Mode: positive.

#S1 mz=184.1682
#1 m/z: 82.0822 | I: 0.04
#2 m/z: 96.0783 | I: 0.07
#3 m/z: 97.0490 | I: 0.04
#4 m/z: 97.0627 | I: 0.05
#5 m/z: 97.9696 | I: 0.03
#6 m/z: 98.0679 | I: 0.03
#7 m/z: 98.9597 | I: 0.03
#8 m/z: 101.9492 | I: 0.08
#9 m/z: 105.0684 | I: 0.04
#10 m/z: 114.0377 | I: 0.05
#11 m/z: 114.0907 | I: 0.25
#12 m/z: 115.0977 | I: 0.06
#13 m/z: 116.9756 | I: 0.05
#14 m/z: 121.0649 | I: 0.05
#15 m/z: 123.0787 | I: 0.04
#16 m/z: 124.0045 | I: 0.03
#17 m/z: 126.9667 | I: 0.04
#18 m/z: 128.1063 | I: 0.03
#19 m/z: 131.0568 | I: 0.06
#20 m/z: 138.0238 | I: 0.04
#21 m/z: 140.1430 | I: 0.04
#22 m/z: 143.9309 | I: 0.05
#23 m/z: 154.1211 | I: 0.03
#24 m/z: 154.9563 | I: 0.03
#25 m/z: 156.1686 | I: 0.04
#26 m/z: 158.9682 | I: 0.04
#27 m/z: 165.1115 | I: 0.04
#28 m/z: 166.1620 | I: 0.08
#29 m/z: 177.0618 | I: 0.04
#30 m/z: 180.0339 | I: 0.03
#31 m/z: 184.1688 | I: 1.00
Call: Best ion formula, uncertain: C11H22NO+. Retention time: 228 s.

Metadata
Organism or sample type: Homo sapiens
Mass spectrometer: maXis
Sample: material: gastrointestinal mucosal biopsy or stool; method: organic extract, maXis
Data set: Human dataset
Keywords: Human, Gastrointestinal tract
